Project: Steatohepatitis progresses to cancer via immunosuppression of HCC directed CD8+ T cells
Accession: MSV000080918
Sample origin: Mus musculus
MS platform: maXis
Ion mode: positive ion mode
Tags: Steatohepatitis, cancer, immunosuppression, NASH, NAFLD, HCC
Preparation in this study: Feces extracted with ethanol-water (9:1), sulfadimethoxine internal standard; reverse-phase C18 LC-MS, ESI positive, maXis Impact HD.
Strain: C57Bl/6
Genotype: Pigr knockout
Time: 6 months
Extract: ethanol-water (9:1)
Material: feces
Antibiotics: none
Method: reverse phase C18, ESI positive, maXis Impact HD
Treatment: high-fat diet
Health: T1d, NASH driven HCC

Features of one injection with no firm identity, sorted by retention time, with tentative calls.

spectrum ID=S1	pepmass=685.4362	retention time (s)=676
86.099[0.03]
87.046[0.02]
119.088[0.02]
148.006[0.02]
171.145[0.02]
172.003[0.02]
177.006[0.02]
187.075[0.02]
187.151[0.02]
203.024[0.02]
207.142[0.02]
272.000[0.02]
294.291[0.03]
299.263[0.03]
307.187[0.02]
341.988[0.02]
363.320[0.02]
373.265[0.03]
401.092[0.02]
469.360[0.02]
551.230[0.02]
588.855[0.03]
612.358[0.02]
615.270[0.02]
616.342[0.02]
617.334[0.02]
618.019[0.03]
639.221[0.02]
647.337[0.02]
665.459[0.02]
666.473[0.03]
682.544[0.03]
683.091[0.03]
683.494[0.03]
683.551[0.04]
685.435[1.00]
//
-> Tentative composition C42H63NaO4P+. Another ion of the same compound would help confirm this.

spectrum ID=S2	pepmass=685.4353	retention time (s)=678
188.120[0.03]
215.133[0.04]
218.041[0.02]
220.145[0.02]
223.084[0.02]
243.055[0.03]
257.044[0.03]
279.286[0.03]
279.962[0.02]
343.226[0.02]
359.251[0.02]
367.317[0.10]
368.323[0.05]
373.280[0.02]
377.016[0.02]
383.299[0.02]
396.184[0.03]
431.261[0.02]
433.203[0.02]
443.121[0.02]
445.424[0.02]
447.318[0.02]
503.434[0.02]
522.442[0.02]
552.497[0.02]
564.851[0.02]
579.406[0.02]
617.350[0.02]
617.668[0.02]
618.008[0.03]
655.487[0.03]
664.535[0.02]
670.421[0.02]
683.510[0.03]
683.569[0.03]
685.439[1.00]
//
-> Composition C42H63NaO4P+; not identified further. Another ion of the same compound would help confirm this.

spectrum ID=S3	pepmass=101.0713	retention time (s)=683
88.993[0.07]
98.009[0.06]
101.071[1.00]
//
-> Tentative composition C4H9N2O+.

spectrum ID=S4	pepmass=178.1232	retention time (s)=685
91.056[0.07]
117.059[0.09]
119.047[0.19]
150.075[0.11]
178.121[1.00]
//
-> Composition C11H16NO+; not identified further. A better scan would help confirm this.

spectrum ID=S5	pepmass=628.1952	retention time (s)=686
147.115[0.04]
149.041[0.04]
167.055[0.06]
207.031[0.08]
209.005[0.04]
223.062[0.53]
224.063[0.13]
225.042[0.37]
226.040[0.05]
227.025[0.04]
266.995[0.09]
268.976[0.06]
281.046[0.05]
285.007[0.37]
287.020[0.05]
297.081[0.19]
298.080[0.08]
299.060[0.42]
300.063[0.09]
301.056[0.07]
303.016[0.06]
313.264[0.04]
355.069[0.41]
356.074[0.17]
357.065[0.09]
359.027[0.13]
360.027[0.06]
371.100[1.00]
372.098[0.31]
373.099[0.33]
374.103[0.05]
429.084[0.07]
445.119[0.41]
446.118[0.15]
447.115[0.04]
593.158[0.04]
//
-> Likely siloxane background ion.

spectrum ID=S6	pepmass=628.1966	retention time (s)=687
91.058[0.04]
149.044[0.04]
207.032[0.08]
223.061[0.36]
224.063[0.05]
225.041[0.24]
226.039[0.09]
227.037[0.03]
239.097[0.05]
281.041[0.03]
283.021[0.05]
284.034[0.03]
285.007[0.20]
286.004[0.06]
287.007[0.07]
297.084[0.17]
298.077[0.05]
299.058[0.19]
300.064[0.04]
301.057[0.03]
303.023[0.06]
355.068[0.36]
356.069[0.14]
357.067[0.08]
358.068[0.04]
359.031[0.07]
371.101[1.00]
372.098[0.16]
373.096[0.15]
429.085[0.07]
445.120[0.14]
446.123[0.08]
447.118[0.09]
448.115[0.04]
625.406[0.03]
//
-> Likely siloxane background ion.

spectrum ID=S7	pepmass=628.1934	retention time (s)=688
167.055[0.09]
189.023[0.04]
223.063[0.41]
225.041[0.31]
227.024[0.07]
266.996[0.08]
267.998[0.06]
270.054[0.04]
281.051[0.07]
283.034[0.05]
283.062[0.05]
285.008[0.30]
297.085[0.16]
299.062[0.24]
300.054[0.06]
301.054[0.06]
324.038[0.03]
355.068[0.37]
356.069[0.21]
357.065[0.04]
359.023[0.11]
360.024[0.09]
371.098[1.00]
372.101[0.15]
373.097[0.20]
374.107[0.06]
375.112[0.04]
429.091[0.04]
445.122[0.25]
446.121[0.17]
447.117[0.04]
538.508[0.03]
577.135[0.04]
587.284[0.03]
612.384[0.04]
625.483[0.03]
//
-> Likely siloxane background ion.

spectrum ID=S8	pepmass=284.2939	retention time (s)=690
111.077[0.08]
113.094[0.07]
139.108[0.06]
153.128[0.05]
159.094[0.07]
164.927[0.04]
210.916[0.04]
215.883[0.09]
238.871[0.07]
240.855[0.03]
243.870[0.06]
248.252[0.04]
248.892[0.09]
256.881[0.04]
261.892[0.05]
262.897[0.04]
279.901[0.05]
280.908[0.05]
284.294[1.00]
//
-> Tentative composition C18H38NO+.

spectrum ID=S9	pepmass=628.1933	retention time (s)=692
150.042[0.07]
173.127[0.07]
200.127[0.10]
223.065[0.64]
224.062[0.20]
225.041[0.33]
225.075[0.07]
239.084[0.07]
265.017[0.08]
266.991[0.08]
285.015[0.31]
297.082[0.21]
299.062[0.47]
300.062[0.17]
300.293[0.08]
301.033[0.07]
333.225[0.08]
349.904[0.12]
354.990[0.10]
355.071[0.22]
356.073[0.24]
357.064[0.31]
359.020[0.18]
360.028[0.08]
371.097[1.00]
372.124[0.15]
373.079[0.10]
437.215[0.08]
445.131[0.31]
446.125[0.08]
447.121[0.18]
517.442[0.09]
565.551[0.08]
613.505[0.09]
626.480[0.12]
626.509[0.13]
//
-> Likely siloxane background ion. A better scan would help confirm this.

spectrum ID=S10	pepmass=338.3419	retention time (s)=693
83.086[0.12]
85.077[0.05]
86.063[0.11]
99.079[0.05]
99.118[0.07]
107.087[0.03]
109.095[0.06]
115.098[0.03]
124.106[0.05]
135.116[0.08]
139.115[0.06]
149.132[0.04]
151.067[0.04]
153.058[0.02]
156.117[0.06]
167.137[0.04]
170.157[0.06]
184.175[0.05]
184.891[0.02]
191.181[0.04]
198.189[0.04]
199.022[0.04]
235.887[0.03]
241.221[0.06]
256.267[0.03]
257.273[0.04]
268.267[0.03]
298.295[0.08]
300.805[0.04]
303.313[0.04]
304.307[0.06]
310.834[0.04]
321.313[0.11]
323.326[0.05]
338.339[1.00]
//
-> Tentative composition C22H44NO+.

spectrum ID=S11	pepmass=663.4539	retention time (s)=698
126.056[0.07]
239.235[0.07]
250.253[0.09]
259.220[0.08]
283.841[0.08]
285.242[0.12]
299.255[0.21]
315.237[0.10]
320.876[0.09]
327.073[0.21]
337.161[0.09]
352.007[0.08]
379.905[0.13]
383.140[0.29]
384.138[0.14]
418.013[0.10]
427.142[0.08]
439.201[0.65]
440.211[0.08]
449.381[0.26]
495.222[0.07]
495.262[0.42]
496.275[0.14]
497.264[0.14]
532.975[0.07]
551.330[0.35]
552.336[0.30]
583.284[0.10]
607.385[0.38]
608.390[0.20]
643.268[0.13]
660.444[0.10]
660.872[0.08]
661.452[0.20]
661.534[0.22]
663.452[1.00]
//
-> Ion C42H64O4P+, likely [M+H]+ of C42H63O4P; structure open.

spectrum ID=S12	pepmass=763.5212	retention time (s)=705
101.071[1.00] (C4H9N2O+)
102.073[0.06]
103.081[0.04]
126.019[0.04] (C5H4NO3+)
135.112[0.04] (C5H15N2O2+)
163.114[0.05]
184.074[0.22]
190.902[0.06]
195.123[0.04] (C8H19O5+)
206.159[0.05]
261.838[0.04]
264.267[0.04] (C18H34N+)
267.283[0.04]
330.264[0.04] (C18H36NO4+)
340.266[0.04] (C23H34NO+)
342.765[0.04]
360.145[0.05] (C19H22NO6+)
380.203[0.04]
385.141[0.04]
421.228[0.05] (C15H38N2O9P+)
452.954[0.05]
464.284[0.06]
485.354[0.04]
488.263[0.04]
490.425[0.06] (C31H56NO3+)
597.458[0.04]
599.457[0.08]
634.494[0.04] (C38H69NO4P+)
643.282[0.05]
660.416[0.04]
690.314[0.04]
722.030[0.04]
725.324[0.04]
759.472[0.04]
760.610[0.07]
763.510[0.12]
//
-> Likely the lipid PS 33:2 (C39H72NO10P, [M+NH4]+).

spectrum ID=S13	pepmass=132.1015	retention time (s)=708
86.097[1.00] (C5H12N+ loss of CH2O2)
87.102[0.06]
111.013[0.04]
116.969[0.03]
121.027[0.08]
132.101[0.98] (C6H14NO2+ precursor)
//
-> [M+H]+ of C6H13NO2; a weak lead is Leucine, CC(C)CC(N)C(=O)O or something close to it.
Candidates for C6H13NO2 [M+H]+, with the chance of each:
- Leucine, CC(C)CC(N)C(=O)O 0.60
- Isoleucine, CCC(C)C(N)C(=O)O 0.09
- something else 0.31

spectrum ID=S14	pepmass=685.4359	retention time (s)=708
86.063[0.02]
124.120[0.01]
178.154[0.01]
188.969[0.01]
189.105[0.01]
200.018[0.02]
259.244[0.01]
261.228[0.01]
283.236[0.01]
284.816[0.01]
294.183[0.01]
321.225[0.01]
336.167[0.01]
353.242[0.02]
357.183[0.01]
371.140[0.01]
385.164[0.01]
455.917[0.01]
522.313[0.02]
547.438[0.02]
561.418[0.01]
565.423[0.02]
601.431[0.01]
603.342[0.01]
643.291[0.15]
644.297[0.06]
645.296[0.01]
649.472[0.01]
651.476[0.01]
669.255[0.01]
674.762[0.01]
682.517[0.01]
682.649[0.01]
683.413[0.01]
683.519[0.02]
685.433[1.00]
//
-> Composition C42H63NaO4P+; not identified further. Another ion of the same compound would help confirm this.

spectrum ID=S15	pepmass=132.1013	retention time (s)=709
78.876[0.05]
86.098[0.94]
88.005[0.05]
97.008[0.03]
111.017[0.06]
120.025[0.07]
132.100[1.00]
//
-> Tentative composition C6H14NO2+. A better scan would help confirm this.

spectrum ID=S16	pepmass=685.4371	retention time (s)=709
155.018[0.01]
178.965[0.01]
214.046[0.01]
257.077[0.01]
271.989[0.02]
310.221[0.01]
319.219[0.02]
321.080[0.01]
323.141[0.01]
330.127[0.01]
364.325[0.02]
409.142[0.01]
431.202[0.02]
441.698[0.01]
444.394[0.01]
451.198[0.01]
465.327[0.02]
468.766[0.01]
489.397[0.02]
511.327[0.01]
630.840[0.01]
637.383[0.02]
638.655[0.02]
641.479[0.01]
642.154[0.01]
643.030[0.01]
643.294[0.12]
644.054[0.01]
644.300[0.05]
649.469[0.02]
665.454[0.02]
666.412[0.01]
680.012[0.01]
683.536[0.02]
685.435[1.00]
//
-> Composition C42H63NaO4P+; not identified further. Another ion of the same compound would help confirm this.
